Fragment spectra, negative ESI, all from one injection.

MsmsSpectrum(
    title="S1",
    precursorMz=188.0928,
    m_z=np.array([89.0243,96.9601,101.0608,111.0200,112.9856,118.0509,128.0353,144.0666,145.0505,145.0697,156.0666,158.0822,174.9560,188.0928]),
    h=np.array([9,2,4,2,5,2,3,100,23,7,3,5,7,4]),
    label=["C3H5O3- (C5H9NO lost)","","","","","","","C6H10NO3- (C2H4O lost)","C6H9O4- (C2H5N lost)","","","C7H12NO3- (CH2O lost)","","C8H14NO4- precursor"]
)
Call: C8H14NO4-; most likely C8H15NO4 as [M-H]-. No structure assigned. Confidence 0.74.

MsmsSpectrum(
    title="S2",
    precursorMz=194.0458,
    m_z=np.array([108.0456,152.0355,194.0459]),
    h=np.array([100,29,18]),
    label=["C6H6NO- (C3H2O3 lost)","C7H6NO3- (C2H2O lost)","C9H8NO4- precursor"]
)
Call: C9H8NO4-; most likely C9H9NO4 as [M-H]-. No structure assigned. Likely class: Benzene and substituted derivatives. Confidence 1.00.
Chance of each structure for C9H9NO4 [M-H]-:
  4-acetamido-3-hydroxybenzoic acid, CC(=O)Nc1ccc(C(=O)O)cc1O 0.10
  3-Acetamido-4-hydroxybenzoic acid, CC(=O)Nc1cc(C(=O)O)ccc1O 0.04
  other 0.86

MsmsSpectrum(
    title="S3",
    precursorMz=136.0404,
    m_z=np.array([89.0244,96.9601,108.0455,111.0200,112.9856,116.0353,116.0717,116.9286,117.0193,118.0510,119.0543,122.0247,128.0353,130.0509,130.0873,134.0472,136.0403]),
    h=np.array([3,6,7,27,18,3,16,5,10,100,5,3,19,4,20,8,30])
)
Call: Best ion formula, uncertain: C7H6NO2-. Much of the strong signal is not assigned to this ion.

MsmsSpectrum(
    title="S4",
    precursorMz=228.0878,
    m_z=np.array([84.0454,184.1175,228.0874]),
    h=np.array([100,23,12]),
    label=["C4H6NO-","","C10H14NO5- precursor"]
)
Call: C10H14NO5-; most likely C10H15NO5 as [M-H]-. No structure assigned. Confidence 0.83.

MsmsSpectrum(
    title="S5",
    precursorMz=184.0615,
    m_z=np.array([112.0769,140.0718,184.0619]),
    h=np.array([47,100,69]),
    label=["C6H10NO- (C2O3 lost)","C7H10NO2- (CO2 lost)","C8H10NO4- precursor"]
)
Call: C8H10NO4-; most likely C8H11NO4 as [M-H]-. No structure assigned. Confidence 0.98.
Chance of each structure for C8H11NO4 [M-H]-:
  Eglumegad, NC1(C(=O)O)CCC2C(C(=O)O)C21 0.16
  other 0.84

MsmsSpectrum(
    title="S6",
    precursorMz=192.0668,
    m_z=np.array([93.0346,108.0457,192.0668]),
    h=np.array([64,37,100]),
    label=["C6H5O- (C4H5NO2 lost)","C6H6NO- (C4H4O2 lost)","C10H10NO3- precursor"]
)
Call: Composition C10H10NO3-; not identified further. Confidence 0.99.

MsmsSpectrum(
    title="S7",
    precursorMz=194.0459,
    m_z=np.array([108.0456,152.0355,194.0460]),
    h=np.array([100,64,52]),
    label=["C6H6NO- (C3H2O3 lost)","C7H6NO3- (C2H2O lost)","C9H8NO4- precursor"]
)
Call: C9H8NO4-; most likely C9H9NO4 as [M-H]-. No structure assigned. Likely class: Benzene and substituted derivatives. Confidence 1.00.
Chance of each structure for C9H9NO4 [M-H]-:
  4-acetamido-3-hydroxybenzoic acid, CC(=O)Nc1ccc(C(=O)O)cc1O 0.10
  3-Acetamido-4-hydroxybenzoic acid, CC(=O)Nc1cc(C(=O)O)ccc1O 0.04
  other 0.86

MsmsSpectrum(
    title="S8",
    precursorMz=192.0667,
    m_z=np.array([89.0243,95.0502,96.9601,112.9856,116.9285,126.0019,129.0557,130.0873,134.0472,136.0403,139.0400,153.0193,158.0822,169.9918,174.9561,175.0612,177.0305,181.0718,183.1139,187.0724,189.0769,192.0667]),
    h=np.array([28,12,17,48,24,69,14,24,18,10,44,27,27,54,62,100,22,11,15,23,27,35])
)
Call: Composition C10H10NO3-; not identified further. This scan alone may not settle the call. Much of the strong signal is not assigned to this ion.

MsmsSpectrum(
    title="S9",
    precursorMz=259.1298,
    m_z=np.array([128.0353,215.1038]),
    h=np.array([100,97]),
    label=["C5H6NO3-","C9H15N2O4- (C2H4O lost)"]
)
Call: C11H19N2O5-; most likely C11H20N2O5 as [M-H]-. No structure assigned. Likely class: Carboxylic acids and derivatives. Confidence 0.89.

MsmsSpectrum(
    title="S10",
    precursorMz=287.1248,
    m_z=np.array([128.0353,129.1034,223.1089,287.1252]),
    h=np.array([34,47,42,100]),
    label=["C5H6NO3-","C6H13N2O-","C11H15N2O3- (CH2O2 + H2O lost)","C12H19N2O6- precursor"]
)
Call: C12H19N2O6-; most likely C12H20N2O6 as [M-H]-. No structure assigned. Likely class: Carboxylic acids and derivatives. Confidence 0.88.

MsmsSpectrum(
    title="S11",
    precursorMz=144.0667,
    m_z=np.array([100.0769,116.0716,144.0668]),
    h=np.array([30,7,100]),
    label=["C5H10NO- (CO2 lost)","C5H10NO2- (CO lost)","C6H10NO3- precursor"]
)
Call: C6H10NO3-; most likely C6H11NO3 as [M-H]-. No structure assigned. Confidence 0.99.
Chance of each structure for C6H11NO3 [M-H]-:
  2-formamido-3-methylbutanoic acid, CC(C)C(NC=O)C(=O)O 0.09
  3-amino-4-methyl-2-oxopentanoic acid, CC(C)C(N)C(=O)C(=O)O 0.08
  other 0.83

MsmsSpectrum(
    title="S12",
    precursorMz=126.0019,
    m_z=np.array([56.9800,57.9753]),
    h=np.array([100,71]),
    label=["C2HS- (C3H3NO lost)","CNS- (C4H4O lost)"]
)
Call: C5H4NOS-; most likely C5H5NOS as [M-H]-. No structure assigned. Confidence 0.99.
Chance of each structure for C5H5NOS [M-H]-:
  2-sulfanyl-1H-pyridin-4-one, O=c1cc[nH]c(S)c1 0.11
  2-Acetylthiazole, CC(=O)c1nccs1 0.04
  other 0.85

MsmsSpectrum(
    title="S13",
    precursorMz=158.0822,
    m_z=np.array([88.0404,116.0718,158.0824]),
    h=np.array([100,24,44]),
    label=["C3H6NO2- (C4H6O lost)","C5H10NO2- (C2H2O lost)","C7H12NO3- precursor"]
)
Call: Composition C7H12NO3-; not identified further. Confidence 0.98.

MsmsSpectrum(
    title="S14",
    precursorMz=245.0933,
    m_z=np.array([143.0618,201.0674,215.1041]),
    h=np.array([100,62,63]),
    label=["C9H7N2-","C11H9N2O2- (C2H4O lost)",""]
)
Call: Best ion formula, uncertain: C13H13N2O3-. Confidence 0.67.

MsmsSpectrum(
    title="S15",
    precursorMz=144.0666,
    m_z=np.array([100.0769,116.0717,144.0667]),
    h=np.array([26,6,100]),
    label=["C5H10NO- (CO2 lost)","C5H10NO2- (CO lost)","C6H10NO3- precursor"]
)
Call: C6H10NO3-; most likely C6H11NO3 as [M-H]-. No structure assigned. Confidence 0.99.
Chance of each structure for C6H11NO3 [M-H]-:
  2-formamido-3-methylbutanoic acid, CC(C)C(NC=O)C(=O)O 0.09
  3-amino-4-methyl-2-oxopentanoic acid, CC(C)C(N)C(=O)C(=O)O 0.08
  other 0.83

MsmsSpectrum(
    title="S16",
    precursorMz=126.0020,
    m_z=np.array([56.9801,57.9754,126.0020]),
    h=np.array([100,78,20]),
    label=["C2HS- (C3H3NO lost)","CNS- (C4H4O lost)","C5H4NOS- precursor"]
)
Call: C5H4NOS-; most likely C5H5NOS as [M-H]-. No structure assigned. Confidence 0.99.
Chance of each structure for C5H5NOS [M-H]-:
  2-sulfanyl-1H-pyridin-4-one, O=c1cc[nH]c(S)c1 0.11
  2-Acetylthiazole, CC(=O)c1nccs1 0.04
  other 0.85

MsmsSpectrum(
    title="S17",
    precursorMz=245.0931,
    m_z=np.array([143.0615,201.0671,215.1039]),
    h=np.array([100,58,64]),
    label=["C9H7N2-","C11H9N2O2- (C2H4O lost)",""]
)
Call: Best ion formula, uncertain: C13H13N2O3-. Confidence 0.67.

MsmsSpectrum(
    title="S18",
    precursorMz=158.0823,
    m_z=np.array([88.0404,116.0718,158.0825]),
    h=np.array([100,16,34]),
    label=["C3H6NO2- (C4H6O lost)","C5H10NO2- (C2H2O lost)","C7H12NO3- precursor"]
)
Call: Composition C7H12NO3-; not identified further. Confidence 0.98.

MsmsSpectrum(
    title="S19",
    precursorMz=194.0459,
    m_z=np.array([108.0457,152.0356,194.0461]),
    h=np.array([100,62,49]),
    label=["C6H6NO- (C3H2O3 lost)","C7H6NO3- (C2H2O lost)","C9H8NO4- precursor"]
)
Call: C9H8NO4-; most likely C9H9NO4 as [M-H]-. No structure assigned. Likely class: Benzene and substituted derivatives. Confidence 1.00.
Chance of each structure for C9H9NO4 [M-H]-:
  4-acetamido-3-hydroxybenzoic acid, CC(=O)Nc1ccc(C(=O)O)cc1O 0.10
  3-Acetamido-4-hydroxybenzoic acid, CC(=O)Nc1cc(C(=O)O)ccc1O 0.04
  other 0.86

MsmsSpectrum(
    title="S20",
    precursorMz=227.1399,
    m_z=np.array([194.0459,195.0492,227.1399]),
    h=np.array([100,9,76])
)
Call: Composition C11H19N2O3-; not identified further. This scan alone may not settle the call. Much of the strong signal is not assigned to this ion.

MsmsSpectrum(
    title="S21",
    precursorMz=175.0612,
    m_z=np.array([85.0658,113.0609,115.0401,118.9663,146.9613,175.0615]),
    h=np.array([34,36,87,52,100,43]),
    label=["C5H9O- (C2H2O4 lost)","C6H9O2- (CH2O3 lost)","C5H7O3- (C2H4O2 lost)","","","C7H11O5- precursor"]
)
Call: Composition C7H11O5-; not identified further. Likely class: Fatty Acyls. Confidence 1.00.

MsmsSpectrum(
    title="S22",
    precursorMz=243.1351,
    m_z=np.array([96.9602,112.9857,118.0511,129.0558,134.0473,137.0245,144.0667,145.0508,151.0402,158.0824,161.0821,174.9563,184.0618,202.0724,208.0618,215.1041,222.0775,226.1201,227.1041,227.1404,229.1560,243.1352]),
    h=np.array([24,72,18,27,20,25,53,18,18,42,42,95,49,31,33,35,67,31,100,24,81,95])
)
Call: Composition C11H19N2O4-; not identified further. This scan alone may not settle the call.
